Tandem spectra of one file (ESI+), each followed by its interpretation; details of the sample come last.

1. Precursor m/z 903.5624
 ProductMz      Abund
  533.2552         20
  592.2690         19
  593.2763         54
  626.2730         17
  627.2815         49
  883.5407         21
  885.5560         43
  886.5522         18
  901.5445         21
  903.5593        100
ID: Best ion formula, uncertain: C55H75N4O7+. Elutes at 579 s.
Annotated peaks: 903.5593 C55H75N4O7+ precursor; 885.5560 C55H73N4O6+ (loss of H2O); 627.2815 C35H39N4O7+; 626.2730 C35H38N4O7+•; 593.2763 C35H37N4O5+; 592.2690 C37H38NO6+

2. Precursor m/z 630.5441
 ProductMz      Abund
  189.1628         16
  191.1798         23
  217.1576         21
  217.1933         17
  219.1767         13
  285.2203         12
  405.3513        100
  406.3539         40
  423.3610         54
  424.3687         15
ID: Ion C40H72NO4+, likely [M+NH4]+ of C40H68O4; structure open. Much of the strong signal is not assigned to this ion. Elutes at 608 s.

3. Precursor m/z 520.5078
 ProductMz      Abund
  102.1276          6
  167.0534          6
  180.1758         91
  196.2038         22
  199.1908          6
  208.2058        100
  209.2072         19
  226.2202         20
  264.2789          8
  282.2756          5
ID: Best ion formula, uncertain: C34H66NO2+. Elutes at 597 s.

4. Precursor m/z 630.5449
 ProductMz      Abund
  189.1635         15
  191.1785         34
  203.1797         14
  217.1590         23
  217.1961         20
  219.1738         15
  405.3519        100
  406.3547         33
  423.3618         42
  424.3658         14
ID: Ion C40H72NO4+, likely [M+NH4]+ of C40H68O4; structure open. Much of the strong signal is not assigned to this ion. Elutes at 609 s.

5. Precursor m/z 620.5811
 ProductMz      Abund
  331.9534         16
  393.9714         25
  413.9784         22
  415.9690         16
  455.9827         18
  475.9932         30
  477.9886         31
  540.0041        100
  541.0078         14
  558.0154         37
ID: Reads as inorganic or metal-containing ion. Elutes at 575 s.

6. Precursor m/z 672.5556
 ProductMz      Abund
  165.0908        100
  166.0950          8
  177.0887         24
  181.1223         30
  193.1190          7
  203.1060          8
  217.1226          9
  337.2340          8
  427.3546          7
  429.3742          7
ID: Best ion formula, uncertain: C42H74NO5+. This scan alone may not settle the call. Elutes at 576 s.
Annotated peaks: 429.3742 C29H49O2+; 427.3546 C29H47O2+; 217.1226 C14H17O2+; 203.1060 C13H15O2+; 181.1223 C11H17O2+; 165.0908 C10H13O2+

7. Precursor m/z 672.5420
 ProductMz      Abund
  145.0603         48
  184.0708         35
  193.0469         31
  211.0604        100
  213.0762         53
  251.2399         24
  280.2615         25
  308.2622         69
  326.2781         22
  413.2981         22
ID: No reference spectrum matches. No confident formula. Fragments with one fitting formula: 145.0603 C5H9N2O3+. Elutes at 563 s.

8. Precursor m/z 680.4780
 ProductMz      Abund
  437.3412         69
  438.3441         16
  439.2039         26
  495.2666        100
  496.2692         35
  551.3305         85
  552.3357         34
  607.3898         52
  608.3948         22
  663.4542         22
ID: Tentatively Tris(2,4-di-tert-butylphenyl)phosphate, CC(C)(C)c1ccc(OP(=O)(Oc2ccc(C(C)(C)C)cc2C(C)(C)C)Oc2ccc(C(C)(C)C)cc2C(C)(C)C)c(C(C)(C)C)c1 (C42H63O4P, [M+NH4]+). Elutes at 619 s.
Annotated peaks: 663.4542 C42H64O4P+ (loss of NH3); 607.3898 C38H56O4P+ (loss of C4H11N); 551.3305 C34H48O4P+; 495.2666 C30H40O4P+; 439.2039 C26H32O4P+
Chance of each structure for C42H63O4P [M+NH4]+: Tris(2,4-di-tert-butylphenyl)phosphate, CC(C)(C)c1ccc(OP(=O)(Oc2ccc(C(C)(C)C)cc2C(C)(C)C)Oc2ccc(C(C)(C)C)cc2C(C)(C)C)c(C(C)(C)C)c1 (0.64); tris(3,5-ditert-butylphenyl) phosphate, CC(C)(C)c1cc(OP(=O)(Oc2cc(C(C)(C)C)cc(C(C)(C)C)c2)Oc2cc(C(C)(C)C)cc(C(C)(C)C)c2)cc(C(C)(C)C)c1 (0.09); tris(2,5-ditert-butylphenyl) phosphate, CC(C)(C)c1ccc(C(C)(C)C)c(OP(=O)(Oc2cc(C(C)(C)C)ccc2C(C)(C)C)Oc2cc(C(C)(C)C)ccc2C(C)(C)C)c1 (0.04); not listed (0.23)

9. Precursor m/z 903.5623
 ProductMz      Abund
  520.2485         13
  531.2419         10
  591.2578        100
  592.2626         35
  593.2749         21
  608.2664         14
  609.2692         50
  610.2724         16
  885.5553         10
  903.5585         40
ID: Ion C55H75N4O7+, likely [M+H]+ of C55H74N4O7; structure open. Likely class: Tetrapyrroles and derivatives. Elutes at 598 s.
Annotated peaks: 903.5585 C55H75N4O7+ precursor; 885.5553 C55H73N4O6+ (loss of H2O); 609.2692 C35H37N4O6+; 608.2664 C37H38NO7+; 593.2749 C35H37N4O5+; 591.2578 C35H35N4O5+; 520.2485 C34H34NO4+

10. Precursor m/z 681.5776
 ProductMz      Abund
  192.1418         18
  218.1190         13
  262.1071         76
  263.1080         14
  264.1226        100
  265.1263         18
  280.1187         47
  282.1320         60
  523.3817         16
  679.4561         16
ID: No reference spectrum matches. No confident formula. Elutes at 568 s.

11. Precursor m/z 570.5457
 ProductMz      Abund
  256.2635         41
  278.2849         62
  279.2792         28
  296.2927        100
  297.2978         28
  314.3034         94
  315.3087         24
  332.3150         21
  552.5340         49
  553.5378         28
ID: Composition C35H72NO4+; not identified further. This scan alone may not settle the call. Elutes at 583 s.

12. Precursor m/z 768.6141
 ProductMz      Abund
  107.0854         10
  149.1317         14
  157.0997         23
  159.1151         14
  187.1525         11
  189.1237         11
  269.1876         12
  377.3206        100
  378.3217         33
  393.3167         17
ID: Best ion formula, uncertain: C48H82NO6+. Elutes at 614 s.
Annotated peaks: 393.3167 C28H41O+; 377.3206 C28H41+; 149.1317 C11H17+; 107.0854 C8H11+

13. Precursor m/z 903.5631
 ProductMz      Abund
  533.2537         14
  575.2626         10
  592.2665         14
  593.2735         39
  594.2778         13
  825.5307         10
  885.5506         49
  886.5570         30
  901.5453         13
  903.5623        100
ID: Ion C55H75N4O7+, likely [M+H]+ of C55H74N4O7; structure open. Elutes at 571 s.
Annotated peaks: 903.5623 C55H75N4O7+ precursor; 886.5570 C55H74N4O6+•; 885.5506 C55H73N4O6+ (loss of H2O); 825.5307 C53H69N4O4+ (loss of C2H6O3); 593.2735 C35H37N4O5+; 592.2665 C37H38NO6+

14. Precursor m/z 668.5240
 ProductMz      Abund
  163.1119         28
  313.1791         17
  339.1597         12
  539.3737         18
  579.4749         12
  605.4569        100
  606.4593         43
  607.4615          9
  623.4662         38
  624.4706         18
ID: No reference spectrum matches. No confident formula. Precursor loses C2H7N to 623.4662. Fragments with one fitting formula: 163.1119 C11H15O+. Elutes at 605 s.

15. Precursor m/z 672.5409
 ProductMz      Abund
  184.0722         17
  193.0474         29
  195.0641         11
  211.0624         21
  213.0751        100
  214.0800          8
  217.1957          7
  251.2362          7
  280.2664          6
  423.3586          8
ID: Best ion formula, uncertain: C38H74NO8+. This scan alone may not settle the call. Elutes at 561 s.
Annotated peaks: 251.2362 C17H31O+; 217.1957 C16H25+; 213.0751 C10H13O5+; 195.0641 C10H11O4+; 184.0722 C9H12O4+•

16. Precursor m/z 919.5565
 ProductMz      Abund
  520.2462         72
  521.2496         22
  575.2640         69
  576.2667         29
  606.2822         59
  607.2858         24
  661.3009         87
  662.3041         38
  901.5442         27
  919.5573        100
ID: Best ion formula, uncertain: C55H75N4O8+. Elutes at 558 s.
Annotated peaks: 919.5573 C55H75N4O8+ precursor; 901.5442 C55H73N4O7+ (loss of H2O); 661.3009 C39H41N4O6+

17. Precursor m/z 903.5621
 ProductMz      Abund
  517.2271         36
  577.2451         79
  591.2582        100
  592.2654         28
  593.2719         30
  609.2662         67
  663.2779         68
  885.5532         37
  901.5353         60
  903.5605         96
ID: Best ion formula, uncertain: C55H75N4O7+. Likely class: Tetrapyrroles and derivatives. Elutes at 601 s.
Annotated peaks: 903.5605 C55H75N4O7+ precursor; 885.5532 C55H73N4O6+ (loss of H2O); 663.2779 C38H39N4O7+; 592.2654 C35H36N4O5+•; 591.2582 C35H35N4O5+; 577.2451 C34H33N4O5+; 517.2271 C34H31NO4+•

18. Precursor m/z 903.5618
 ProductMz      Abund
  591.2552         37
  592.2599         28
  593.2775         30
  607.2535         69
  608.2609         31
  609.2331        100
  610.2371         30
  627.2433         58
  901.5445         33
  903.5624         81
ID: Best ion formula, uncertain: C55H75N4O7+. Elutes at 608 s.
Annotated peaks: 903.5624 C55H75N4O7+ precursor; 609.2331 C34H33N4O7+; 608.2609 C37H38NO7+; 607.2535 C35H35N4O6+; 593.2775 C35H37N4O5+

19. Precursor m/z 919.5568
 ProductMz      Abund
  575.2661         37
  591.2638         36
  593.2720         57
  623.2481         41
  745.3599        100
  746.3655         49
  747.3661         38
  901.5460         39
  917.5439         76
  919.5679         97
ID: Best ion formula, uncertain: C55H75N4O8+. This scan alone may not settle the call. Elutes at 578 s.
Annotated peaks: 919.5679 C55H75N4O8+ precursor; 901.5460 C55H73N4O7+ (loss of H2O); 747.3661 C45H51N2O8+; 745.3599 C46H51NO8+•; 623.2481 C35H35N4O7+; 593.2720 C32H39N3O8+•; 591.2638 C37H37NO6+•

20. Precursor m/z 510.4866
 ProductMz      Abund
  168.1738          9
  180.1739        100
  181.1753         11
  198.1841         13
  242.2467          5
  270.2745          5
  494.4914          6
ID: Tentatively the lipid Cer 32:1;O2 (C32H63NO3, [M+H]+). Elutes at 563 s.
Annotated peaks: 242.2467 C15H32NO+; 198.1841 C12H24NO+; 180.1739 C12H22N+; 168.1738 C11H22N+

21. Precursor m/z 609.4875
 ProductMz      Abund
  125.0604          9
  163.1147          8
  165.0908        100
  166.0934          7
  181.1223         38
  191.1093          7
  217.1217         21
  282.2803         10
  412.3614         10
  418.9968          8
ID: Best ion formula, uncertain: C40H65O4+. Elutes at 576 s.
Annotated peaks: 217.1217 C14H17O2+; 181.1223 C11H17O2+; 165.0908 C10H13O2+; 125.0604 C7H9O2+

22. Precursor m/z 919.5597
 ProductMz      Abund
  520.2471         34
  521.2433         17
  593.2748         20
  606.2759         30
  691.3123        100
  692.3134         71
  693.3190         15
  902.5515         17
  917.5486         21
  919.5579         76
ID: Best ion formula, uncertain: C55H75N4O8+. This scan alone may not settle the call. Elutes at 590 s.
Annotated peaks: 919.5579 C55H75N4O8+ precursor; 902.5515 C55H74N4O7+•; 691.3123 C40H43N4O7+; 593.2748 C35H37N4O5+; 521.2433 C33H33N2O4+; 520.2471 C34H34NO4+

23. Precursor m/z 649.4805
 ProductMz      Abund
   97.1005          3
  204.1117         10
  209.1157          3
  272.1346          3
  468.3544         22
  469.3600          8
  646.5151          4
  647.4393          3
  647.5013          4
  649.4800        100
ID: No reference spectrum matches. No confident formula. Fragments with one fitting formula: 97.1005 C7H13+. Elutes at 574 s.

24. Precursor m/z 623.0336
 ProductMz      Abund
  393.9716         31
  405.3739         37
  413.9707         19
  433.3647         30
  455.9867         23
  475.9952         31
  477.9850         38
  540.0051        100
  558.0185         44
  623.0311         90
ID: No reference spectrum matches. No confident formula. Elutes at 593 s.

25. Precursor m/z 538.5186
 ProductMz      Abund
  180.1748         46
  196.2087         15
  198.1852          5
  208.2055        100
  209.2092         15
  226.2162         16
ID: Tentatively the lipid Cer 34:1;O2 (C34H67NO3, [M+H]+). Elutes at 597 s.
Annotated peaks: 226.2162 C14H28NO+; 208.2055 C14H26N+; 198.1852 C12H24NO+; 180.1748 C12H22N+

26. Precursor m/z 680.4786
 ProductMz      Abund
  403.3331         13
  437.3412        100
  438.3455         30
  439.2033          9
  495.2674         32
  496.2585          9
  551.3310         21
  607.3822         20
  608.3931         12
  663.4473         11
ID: Best ion formula, uncertain: C42H67NO4P+. Elutes at 620 s.

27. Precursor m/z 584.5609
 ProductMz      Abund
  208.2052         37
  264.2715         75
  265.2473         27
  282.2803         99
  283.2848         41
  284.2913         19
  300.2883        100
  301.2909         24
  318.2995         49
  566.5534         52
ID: Best ion formula, uncertain: C36H74NO4+. The call may need more than this one scan. Elutes at 611 s.

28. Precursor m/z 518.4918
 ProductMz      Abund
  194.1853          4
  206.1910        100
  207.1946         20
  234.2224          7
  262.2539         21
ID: Ion C34H64NO2+, likely [M+H-H2O]+ of C34H65NO3; structure open. This scan alone may not settle the call. Elutes at 579 s.
Annotated peaks: 262.2539 C18H32N+; 234.2224 C16H28N+; 206.1910 C14H24N+

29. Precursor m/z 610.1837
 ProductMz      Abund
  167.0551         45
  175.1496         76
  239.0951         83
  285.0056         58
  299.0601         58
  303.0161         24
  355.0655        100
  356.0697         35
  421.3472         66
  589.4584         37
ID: Reads as siloxane background ion. This scan alone may not settle the call. Elutes at 607 s.

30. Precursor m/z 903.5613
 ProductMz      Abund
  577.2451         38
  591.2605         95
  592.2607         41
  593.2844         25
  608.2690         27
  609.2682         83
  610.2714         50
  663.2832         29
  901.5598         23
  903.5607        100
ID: Best ion formula, uncertain: C55H75N4O7+. Elutes at 602 s.
Annotated peaks: 903.5607 C55H75N4O7+ precursor; 663.2832 C38H39N4O7+; 609.2682 C35H37N4O6+; 591.2605 C35H35N4O5+; 577.2451 C34H33N4O5+

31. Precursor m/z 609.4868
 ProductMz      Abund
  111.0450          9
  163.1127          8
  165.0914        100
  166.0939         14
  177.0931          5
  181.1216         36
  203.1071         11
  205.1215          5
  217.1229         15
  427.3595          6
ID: Best ion formula, uncertain: C40H65O4+. Elutes at 574 s.
Annotated peaks: 217.1229 C14H17O2+; 205.1215 C13H17O2+; 203.1071 C13H15O2+; 181.1216 C11H17O2+; 165.0914 C10H13O2+

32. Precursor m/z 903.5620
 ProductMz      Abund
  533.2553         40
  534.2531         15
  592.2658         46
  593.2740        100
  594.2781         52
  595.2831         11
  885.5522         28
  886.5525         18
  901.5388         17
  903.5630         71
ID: Best ion formula, uncertain: C55H75N4O7+. Elutes at 559 s.
Annotated peaks: 903.5630 C55H75N4O7+ precursor; 885.5522 C55H73N4O6+ (loss of H2O); 593.2740 C35H37N4O5+; 592.2658 C37H38NO6+; 534.2531 C34H34N2O4+•

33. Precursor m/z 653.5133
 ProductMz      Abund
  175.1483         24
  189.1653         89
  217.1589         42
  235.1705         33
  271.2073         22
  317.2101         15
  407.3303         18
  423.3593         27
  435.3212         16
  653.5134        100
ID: Best ion formula, uncertain: C42H69O5+. This scan alone may not settle the call. Elutes at 558 s.

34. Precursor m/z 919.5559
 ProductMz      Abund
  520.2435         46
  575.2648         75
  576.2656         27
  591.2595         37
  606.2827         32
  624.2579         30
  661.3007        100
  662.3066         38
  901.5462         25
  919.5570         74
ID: Best ion formula, uncertain: C55H75N4O8+. Elutes at 560 s.
Annotated peaks: 919.5570 C55H75N4O8+ precursor; 901.5462 C55H73N4O7+ (loss of H2O); 661.3007 C39H41N4O6+; 624.2579 C37H38NO8+; 591.2595 C35H35N4O5+; 520.2435 C29H34N3O6+

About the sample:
Organism: Atta texana
Instrument: maXis
Sample: setting: trash location TT; method: C18 reversed phase LC, maXis Q-TOF, ESI positive; extract: dichloromethane-methanol (2:1); material: ant trash material
Title: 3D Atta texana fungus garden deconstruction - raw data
Keywords: Atta texana, Fungus-growing Atta texana
MassIVE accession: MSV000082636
